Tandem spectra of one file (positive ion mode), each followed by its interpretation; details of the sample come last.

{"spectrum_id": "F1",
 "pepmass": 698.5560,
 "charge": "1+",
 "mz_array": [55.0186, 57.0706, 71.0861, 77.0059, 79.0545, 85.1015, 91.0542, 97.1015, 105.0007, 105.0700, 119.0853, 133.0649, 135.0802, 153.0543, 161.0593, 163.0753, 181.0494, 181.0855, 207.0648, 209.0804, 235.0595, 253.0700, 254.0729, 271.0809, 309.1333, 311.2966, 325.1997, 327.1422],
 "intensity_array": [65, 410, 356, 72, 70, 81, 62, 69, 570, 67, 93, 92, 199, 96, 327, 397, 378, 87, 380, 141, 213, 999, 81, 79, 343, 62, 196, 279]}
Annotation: Low-mass fragments fit 119.0853 C9H11+, 105.0700 C8H9+, 97.1015 C7H13+, 91.0542 C7H7+, 85.1015 C6H13+, 79.0545 C6H7+, 71.0861 C5H11+, 57.0706 C4H9+, 55.0186 C3H3O+. No formula scored well. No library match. Observed at 296 s.

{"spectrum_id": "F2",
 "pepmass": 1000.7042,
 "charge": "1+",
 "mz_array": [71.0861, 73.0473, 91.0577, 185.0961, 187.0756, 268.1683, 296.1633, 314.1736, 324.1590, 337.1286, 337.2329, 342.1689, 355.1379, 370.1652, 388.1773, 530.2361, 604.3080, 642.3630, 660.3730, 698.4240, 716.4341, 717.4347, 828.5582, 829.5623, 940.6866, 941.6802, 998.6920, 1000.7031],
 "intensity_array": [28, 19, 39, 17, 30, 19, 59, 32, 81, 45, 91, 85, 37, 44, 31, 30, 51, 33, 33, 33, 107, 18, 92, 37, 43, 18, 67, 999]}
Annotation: Losses from the precursor: C2H4O2 to 940.6866. Low-mass fragments fit 71.0861 C5H11+. No formula scored well. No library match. Observed at 313 s.

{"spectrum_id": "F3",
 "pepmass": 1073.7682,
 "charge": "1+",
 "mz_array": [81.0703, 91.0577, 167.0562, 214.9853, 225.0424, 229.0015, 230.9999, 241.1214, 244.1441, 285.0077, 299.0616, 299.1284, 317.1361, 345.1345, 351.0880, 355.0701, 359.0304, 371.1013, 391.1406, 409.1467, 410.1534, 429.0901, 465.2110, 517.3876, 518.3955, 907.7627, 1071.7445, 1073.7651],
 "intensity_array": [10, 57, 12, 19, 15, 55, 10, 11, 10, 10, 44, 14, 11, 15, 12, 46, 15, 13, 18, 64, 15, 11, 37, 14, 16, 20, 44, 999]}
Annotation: Likely siloxane background ion. A better scan would help confirm this. Observed at 294 s.

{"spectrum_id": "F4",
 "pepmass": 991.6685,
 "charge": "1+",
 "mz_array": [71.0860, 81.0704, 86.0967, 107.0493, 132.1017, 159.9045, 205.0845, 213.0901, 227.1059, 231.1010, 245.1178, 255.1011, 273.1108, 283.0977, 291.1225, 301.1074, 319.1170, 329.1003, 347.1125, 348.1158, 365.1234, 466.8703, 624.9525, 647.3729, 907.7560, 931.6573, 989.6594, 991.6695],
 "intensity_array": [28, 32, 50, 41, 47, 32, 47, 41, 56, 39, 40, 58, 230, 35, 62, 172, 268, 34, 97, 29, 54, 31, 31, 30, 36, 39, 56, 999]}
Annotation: Low-mass fragments fit 107.0493 C7H7O+, 86.0967 C5H12N+, 81.0704 C6H9+, 71.0860 C5H11+. No formula scored well. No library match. Observed at 299 s.

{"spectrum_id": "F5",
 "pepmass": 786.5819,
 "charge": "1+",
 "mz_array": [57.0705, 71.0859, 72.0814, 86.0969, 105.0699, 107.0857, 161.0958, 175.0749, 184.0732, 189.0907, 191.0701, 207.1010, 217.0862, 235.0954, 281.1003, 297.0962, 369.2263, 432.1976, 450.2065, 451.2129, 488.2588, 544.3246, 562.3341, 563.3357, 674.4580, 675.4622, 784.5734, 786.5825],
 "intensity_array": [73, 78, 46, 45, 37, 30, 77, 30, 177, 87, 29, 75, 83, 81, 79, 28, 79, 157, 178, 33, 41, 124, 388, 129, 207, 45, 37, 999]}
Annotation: Low-mass fragments fit 107.0857 C8H11+, 105.0699 C8H9+, 86.0969 C5H12N+, 72.0814 C4H10N+, 71.0859 C5H11+, 57.0705 C4H9+. No formula scored well. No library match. Observed at 287 s.

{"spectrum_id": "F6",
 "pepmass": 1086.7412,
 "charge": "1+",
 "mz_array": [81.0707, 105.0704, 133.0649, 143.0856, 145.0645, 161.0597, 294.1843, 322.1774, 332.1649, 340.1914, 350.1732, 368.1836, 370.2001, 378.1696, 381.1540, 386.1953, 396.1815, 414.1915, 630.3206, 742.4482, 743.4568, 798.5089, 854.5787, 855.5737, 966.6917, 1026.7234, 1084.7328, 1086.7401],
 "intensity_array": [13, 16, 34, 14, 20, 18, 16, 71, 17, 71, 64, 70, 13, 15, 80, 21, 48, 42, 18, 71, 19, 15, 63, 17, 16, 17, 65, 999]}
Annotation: Losses from the precursor: C2H4O2 to 1026.7234. Low-mass fragments fit 143.0856 C11H11+, 105.0704 C8H9+, 81.0707 C6H9+. No formula scored well. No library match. Observed at 304 s.

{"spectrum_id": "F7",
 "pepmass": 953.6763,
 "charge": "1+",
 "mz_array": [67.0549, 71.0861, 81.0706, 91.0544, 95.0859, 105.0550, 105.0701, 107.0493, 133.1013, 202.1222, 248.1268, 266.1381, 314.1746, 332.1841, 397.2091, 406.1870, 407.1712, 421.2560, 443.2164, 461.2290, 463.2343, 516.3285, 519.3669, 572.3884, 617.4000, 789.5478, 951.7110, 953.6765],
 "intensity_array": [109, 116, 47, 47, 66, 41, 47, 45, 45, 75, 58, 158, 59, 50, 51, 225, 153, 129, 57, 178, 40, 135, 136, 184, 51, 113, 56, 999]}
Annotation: Low-mass fragments fit 133.1013 C10H13+, 107.0493 C7H7O+, 105.0701 C8H9+, 105.0550 C4H9O3+, 95.0859 C7H11+, 91.0544 C7H7+, 81.0706 C6H9+, 71.0861 C5H11+, 67.0549 C5H7+. No formula scored well. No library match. Observed at 293 s.

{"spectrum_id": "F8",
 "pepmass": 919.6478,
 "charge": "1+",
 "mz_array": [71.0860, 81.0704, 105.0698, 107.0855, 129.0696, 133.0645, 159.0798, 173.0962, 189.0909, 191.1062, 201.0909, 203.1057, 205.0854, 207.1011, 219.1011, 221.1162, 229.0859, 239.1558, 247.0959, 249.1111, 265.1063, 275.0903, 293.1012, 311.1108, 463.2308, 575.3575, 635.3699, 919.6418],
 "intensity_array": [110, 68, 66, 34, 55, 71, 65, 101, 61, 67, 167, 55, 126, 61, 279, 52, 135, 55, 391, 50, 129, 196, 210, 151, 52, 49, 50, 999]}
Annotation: Low-mass fragments fit 129.0696 C10H9+, 107.0855 C8H11+, 105.0698 C8H9+, 81.0704 C6H9+, 71.0860 C5H11+. No formula scored well. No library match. Observed at 315 s.

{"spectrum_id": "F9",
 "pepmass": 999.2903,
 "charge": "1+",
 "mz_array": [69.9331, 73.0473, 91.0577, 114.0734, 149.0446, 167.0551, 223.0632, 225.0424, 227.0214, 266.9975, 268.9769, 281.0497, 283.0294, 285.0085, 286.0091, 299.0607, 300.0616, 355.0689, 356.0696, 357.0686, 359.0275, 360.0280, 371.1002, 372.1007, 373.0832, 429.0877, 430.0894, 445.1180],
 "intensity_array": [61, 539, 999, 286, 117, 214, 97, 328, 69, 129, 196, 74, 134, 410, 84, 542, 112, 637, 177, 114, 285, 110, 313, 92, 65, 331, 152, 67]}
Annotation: Likely siloxane background ion. Observed at 298 s.

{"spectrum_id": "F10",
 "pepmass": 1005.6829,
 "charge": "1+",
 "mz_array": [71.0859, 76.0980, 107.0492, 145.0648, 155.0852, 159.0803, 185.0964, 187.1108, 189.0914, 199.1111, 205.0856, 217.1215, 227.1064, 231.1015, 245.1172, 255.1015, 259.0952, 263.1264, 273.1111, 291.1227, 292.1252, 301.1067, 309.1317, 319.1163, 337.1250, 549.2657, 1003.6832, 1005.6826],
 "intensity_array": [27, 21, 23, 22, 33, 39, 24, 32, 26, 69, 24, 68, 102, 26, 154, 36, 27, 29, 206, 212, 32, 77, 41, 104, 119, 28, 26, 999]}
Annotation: Low-mass fragments fit 155.0852 C12H11+, 71.0859 C5H11+. No formula scored well. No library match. Observed at 313 s.

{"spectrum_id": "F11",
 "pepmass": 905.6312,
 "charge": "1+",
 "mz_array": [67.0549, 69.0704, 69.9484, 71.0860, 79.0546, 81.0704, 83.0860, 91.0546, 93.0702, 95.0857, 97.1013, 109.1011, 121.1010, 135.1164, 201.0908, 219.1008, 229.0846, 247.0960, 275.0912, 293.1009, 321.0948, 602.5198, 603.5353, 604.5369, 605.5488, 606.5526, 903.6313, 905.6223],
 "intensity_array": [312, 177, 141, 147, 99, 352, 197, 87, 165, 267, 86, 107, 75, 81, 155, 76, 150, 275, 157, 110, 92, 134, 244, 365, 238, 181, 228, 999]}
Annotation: Low-mass fragments fit 135.1164 C10H15+, 121.1010 C9H13+, 109.1011 C8H13+, 97.1013 C7H13+, 95.0857 C7H11+, 93.0702 C7H9+, 91.0546 C7H7+, 83.0860 C6H11+, 81.0704 C6H9+, 79.0546 C6H7+, 71.0860 C5H11+, 69.0704 C5H9+, 67.0549 C5H7+. No formula scored well. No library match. Observed at 304 s.

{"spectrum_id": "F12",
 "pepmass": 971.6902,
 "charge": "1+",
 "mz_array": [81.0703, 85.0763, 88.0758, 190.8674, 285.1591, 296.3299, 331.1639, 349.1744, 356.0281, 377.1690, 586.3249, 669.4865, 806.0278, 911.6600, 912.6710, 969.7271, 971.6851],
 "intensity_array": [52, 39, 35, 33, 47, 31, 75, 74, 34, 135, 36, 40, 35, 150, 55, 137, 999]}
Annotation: Low-mass fragments fit 88.0758 C4H10NO+, 85.0763 C4H9N2+, 81.0703 C6H9+. No formula scored well. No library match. Observed at 297 s.

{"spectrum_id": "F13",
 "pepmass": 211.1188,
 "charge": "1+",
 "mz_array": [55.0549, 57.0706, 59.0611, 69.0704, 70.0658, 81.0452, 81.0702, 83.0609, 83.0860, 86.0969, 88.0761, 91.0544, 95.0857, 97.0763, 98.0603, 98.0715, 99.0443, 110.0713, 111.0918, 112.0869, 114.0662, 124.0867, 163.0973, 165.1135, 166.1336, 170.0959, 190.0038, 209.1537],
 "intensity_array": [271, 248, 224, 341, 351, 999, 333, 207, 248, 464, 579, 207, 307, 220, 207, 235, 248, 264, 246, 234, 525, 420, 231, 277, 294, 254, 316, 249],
 "ann": ["C4H7+", "C4H9+", "C2H7N2+", "C5H9+", "C4H8N+", "C4H5N2+", "C6H9+", "C4H7N2+", "C6H11+", "C5H12N+", "C4H10NO+", "C7H7+", "C7H11+", "C5H9N2+", "C5H8NO+", "C4H8N3+", "C5H7O2+", "C5H8N3+", "C6H11N2+", "C5H10N3+", "C4H8N3O+", "C6H10N3+", "C8H11N4+", "C8H13N4+", "", "", "", ""]}
Annotation: Best ion formula, uncertain: C9H15N4O2+. This spectrum alone may not be enough to confirm it. Observed at 307 s.

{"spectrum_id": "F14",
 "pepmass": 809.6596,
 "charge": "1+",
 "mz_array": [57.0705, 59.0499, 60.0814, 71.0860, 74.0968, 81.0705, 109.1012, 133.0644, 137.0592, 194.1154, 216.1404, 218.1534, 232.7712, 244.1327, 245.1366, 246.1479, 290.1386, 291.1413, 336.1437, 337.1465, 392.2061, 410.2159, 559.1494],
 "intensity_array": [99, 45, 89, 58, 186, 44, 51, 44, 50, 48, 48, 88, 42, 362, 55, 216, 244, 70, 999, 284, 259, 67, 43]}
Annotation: Low-mass fragments fit 109.1012 C8H13+, 74.0968 C4H12N+, 71.0860 C5H11+, 60.0814 C3H10N+, 57.0705 C4H9+. No formula scored well. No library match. Observed at 292 s.

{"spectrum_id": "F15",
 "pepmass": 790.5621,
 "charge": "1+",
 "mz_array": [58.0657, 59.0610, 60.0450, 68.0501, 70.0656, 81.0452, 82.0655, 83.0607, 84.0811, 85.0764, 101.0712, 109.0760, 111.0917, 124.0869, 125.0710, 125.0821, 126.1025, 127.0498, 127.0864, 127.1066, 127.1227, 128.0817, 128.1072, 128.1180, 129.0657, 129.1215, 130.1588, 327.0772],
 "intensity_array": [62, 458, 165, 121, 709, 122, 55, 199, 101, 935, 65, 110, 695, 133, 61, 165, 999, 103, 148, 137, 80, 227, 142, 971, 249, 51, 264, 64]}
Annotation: Low-mass fragments fit 130.1588 C8H20N+, 129.0657 C5H9N2O2+, 128.1180 C6H14N3+, 128.1072 C7H14NO+, 128.0817 C5H10N3O+, 127.1227 C7H15N2+, 127.0498 C5H7N2O2+, 126.1025 C6H12N3+, 125.0821 C5H9N4+, 124.0869 C6H10N3+, 111.0917 C6H11N2+, 109.0760 C6H9N2+, 101.0712 C4H9N2O+, 85.0764 C4H9N2+, 84.0811 C5H10N+, 83.0607 C4H7N2+, 82.0655 C5H8N+, 81.0452 C4H5N2+, 70.0656 C4H8N+, 68.0501 C4H6N+, 60.0450 C2H6NO+, 59.0610 C2H7N2+, 58.0657 C3H8N+. No formula scored well. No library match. Observed at 313 s.

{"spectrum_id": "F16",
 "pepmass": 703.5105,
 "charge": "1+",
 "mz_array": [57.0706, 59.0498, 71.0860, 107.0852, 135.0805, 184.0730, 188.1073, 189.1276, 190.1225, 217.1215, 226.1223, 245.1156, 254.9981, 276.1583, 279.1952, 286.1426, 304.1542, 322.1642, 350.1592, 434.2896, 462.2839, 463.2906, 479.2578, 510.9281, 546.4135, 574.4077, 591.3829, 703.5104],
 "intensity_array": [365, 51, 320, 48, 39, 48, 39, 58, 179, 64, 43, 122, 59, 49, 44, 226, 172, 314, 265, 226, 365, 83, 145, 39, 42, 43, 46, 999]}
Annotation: Low-mass fragments fit 107.0852 C8H11+, 71.0860 C5H11+, 59.0498 C3H7O+, 57.0706 C4H9+. Formula candidates: C37H71N2O10+ 0.14. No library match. Observed at 294 s.

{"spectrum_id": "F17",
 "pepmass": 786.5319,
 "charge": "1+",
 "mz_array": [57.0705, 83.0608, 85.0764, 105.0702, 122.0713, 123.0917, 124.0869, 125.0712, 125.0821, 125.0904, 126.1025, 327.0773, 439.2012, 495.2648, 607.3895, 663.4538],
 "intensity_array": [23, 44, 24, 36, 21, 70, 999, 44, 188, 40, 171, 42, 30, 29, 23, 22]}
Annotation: Low-mass fragments fit 126.1025 C6H12N3+, 125.0821 C5H9N4+, 124.0869 C6H10N3+, 123.0917 C7H11N2+. No formula scored well. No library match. Observed at 312 s.

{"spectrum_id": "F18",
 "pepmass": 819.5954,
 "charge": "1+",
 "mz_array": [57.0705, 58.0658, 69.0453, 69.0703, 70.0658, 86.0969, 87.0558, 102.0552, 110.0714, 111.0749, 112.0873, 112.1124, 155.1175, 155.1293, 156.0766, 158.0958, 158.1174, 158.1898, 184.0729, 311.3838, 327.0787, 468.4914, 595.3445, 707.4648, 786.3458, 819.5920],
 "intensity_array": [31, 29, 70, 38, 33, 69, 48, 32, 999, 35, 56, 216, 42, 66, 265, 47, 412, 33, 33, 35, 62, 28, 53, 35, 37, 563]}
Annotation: Low-mass fragments fit 156.0766 C6H10N3O2+, 112.1124 C7H14N+, 86.0969 C5H12N+, 69.0453 C3H5N2+. No formula scored well. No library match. Observed at 316 s.

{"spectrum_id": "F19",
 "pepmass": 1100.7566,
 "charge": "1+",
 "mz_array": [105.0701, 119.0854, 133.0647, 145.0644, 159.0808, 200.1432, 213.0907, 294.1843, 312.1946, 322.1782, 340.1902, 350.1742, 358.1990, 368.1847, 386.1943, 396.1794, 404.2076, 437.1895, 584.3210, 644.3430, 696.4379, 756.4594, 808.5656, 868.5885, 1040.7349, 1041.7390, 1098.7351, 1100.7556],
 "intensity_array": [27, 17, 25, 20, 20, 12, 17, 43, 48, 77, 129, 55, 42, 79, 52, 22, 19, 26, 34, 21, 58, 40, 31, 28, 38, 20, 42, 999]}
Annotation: Losses from the precursor: C2H4O2 to 1040.7349. Low-mass fragments fit 119.0854 C9H11+, 105.0701 C8H9+. No formula scored well. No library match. Observed at 316 s.

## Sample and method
MS platform: Q Exactive Plus
Study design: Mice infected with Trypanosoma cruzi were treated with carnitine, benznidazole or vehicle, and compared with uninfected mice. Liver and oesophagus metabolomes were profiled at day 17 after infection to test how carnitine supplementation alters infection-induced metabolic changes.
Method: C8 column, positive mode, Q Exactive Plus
Run type: blank
Project: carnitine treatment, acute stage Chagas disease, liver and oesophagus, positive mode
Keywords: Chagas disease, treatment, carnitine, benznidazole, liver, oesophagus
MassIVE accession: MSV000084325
